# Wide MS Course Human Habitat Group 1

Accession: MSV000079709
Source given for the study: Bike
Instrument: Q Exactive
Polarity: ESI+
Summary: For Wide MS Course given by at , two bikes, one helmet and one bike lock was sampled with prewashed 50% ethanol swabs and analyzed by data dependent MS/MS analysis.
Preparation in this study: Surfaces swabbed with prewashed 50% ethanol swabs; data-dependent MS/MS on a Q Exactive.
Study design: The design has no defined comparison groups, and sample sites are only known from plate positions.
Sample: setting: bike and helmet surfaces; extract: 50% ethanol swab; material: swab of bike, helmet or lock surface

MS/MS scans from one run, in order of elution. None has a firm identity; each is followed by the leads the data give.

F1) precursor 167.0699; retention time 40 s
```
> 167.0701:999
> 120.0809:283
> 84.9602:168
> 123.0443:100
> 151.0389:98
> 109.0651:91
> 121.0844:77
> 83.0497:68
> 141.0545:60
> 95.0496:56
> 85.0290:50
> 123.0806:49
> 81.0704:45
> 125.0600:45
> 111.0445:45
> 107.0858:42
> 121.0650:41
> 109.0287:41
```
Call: Losses from the precursor: C2H2O to 125.0600, CO2 to 123.0806, CH2O2 to 121.0650, C3H2O3 to 81.0704. By mass alone: 141.0545 C7H9O3+, 125.0600 C7H9O2+, 123.0806 C8H11O+, 123.0443 C7H7O2+, 121.0650 C8H9O+, 111.0445 C6H7O2+, 109.0651 C7H9O+, 109.0287 C6H5O2+, 107.0858 C8H11+, 95.0496 C6H7O+, 85.0290 C4H5O2+, 83.0497 C5H7O+, 81.0704 C6H9+. No confident formula. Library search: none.

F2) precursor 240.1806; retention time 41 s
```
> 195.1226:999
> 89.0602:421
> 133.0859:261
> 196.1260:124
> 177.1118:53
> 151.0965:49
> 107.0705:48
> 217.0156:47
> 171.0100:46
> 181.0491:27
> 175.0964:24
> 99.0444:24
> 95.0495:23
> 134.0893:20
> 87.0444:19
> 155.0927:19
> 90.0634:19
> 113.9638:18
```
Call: Likely 3,6,9,12-Tetraoxatetradecan-1-ol, CCOCCOCCOCCOCCO (C10H22O5, [M+NH4]+). Class: Organooxygen compounds.
Chance of each structure for C10H22O5 [M+NH4]+: 3,6,9,12-Tetraoxatetradecan-1-ol, CCOCCOCCOCCOCCO: 72%; not listed: 28%
Annotated peaks: 195.1226: C8H19O5+ loss of C2H7N; 177.1118: C8H17O4+ loss of C2H9NO; 151.0965: C6H15O4+ (*OCCOCCOCCO); 107.0705: C4H11O3+ (*OCCOCCO); 89.0602: C4H9O2+ loss of C6H17NO3

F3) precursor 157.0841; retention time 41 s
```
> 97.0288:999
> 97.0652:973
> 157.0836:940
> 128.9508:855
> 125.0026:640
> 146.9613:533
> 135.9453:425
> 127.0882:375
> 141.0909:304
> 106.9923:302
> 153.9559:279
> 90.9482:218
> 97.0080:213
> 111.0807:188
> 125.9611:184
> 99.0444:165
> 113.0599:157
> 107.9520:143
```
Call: Best ion formula, uncertain: C6H14NaO3+. This spectrum alone may not be enough to confirm it. Much of the strong signal is not assigned to this ion.

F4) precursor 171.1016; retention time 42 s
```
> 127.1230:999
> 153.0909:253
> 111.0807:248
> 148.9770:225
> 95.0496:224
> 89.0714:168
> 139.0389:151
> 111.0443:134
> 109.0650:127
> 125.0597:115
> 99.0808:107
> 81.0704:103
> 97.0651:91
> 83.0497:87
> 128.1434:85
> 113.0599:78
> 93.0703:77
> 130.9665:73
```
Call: Likely formula C9H14O3 ([M+H]+, ion C9H15O3+). Much of the strong signal is not assigned to this ion.

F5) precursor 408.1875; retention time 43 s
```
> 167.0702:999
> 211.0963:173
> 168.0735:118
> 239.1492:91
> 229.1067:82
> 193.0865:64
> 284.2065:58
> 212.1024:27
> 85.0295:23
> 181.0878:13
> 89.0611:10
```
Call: [M+NH4]+ of C17H26O10; a weak lead is COc1cc(CC(O)CO)cc(OC)c1OC1OC(CO)C(O)C(O)C1O or something close to it.
Chance of each structure for C17H26O10 [M+NH4]+: COc1cc(CC(O)CO)cc(OC)c1OC1OC(CO)C(O)C(O)C1O: 53%; Todatriol glucoside, COc1cc(CC(O)COC2OC(CO)C(O)C(O)C2O)cc(O)c1OC: 10%; COc1cc(CC(O)COC2OC(CO)C(O)C(O)C2O)cc(OC)c1O: 6%; not listed: 31%
Annotated peaks: 239.1492: C10H23O6+ loss of C7H7NO4; 229.1067: C11H17O5+ loss of C6H13NO5; 211.0963: C11H15O4+ loss of C6H15NO6; 193.0865: C11H13O3+; 167.0702: C9H11O3+

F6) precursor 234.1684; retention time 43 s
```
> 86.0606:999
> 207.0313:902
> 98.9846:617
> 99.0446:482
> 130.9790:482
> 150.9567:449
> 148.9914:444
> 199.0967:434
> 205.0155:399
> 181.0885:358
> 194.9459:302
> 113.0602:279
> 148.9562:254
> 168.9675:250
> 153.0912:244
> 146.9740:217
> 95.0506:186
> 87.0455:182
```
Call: No confident formula. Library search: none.

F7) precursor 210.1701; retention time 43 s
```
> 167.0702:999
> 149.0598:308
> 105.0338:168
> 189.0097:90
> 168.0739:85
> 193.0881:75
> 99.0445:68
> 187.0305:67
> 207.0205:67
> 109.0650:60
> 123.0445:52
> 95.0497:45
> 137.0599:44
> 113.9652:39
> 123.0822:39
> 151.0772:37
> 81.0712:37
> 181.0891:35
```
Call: No confident formula. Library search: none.

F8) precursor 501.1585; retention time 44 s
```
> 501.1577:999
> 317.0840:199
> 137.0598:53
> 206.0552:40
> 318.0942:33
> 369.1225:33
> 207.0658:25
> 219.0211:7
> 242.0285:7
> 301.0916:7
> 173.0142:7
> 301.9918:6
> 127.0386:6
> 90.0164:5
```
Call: [M+Na]+ of C20H30O13; a weak lead is COc1cc(OC)c(OC2OC(COC3OCC(O)(CO)C3O)C(O)C(O)C2O)c(OC)c1 or something close to it. Class: Organooxygen compounds.
Annotated peaks: 501.1577: C20H30NaO13+ precursor; 318.0942: C13H18O9+•; 317.0840: C11H18NaO9+ loss of C9H12O4; 207.0658: C11H11O4+; 206.0552: C9H11NaO4+•; 137.0598: C8H9O2+

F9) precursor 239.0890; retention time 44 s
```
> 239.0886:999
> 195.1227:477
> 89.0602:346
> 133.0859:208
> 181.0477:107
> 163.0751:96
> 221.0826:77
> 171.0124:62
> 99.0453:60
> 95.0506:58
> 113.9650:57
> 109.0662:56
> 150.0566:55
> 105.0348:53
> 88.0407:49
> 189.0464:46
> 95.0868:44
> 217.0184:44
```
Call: Ion formula C10H16NaO5+; adduct and structure open. This scan alone may not settle the call.

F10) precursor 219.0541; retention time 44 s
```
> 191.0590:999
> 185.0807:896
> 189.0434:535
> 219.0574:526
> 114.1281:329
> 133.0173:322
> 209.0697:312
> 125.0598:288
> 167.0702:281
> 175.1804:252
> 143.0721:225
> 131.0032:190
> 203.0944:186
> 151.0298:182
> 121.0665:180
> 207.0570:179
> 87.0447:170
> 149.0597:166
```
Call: Likely iron adduct ion: FeC5H15N4O2+. This scan alone may not settle the call.

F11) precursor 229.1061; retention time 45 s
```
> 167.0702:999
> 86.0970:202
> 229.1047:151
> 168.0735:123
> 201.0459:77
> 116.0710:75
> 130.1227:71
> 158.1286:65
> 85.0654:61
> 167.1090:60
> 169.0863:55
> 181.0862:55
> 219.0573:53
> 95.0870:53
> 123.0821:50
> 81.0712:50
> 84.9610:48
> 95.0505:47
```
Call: By mass alone: 169.0863 C9H13O3+, 86.0970 C5H12N+, 85.0654 C5H9O+. No confident formula. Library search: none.

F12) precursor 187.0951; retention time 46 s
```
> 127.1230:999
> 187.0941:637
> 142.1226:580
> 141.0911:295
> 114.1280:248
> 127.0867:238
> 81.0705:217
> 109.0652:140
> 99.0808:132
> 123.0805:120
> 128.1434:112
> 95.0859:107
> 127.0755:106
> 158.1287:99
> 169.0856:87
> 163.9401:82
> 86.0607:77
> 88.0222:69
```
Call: By mass alone: 141.0911 C8H13O2+, 127.0867 C6H11N2O+, 127.0755 C7H11O2+, 123.0805 C8H11O+, 109.0652 C7H9O+, 99.0808 C6H11O+, 95.0859 C7H11+, 81.0705 C6H9+. No confident formula. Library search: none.

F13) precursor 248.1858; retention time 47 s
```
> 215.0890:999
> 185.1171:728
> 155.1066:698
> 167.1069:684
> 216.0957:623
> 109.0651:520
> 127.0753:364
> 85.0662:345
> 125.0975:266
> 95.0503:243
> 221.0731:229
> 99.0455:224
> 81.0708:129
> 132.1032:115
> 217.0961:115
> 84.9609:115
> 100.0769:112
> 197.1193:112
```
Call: Best ion formula, uncertain: C12H26NO4+. This scan alone may not settle the call.

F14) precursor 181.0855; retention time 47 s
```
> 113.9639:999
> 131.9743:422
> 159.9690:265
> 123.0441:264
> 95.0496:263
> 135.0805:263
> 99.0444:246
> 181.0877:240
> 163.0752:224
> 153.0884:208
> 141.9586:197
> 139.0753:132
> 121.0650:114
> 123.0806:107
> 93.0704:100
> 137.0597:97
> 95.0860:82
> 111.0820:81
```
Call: Best ion formula, uncertain: C10H13O3+.

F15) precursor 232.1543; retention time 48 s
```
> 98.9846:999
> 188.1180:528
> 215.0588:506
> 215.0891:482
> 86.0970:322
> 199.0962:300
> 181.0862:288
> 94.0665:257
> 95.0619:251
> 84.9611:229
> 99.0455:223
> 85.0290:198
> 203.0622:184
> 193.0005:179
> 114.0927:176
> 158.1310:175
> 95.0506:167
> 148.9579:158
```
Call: Ion formula C11H22NO4+; adduct and structure open. This scan alone may not settle the call. Much of the strong signal is not assigned to this ion.
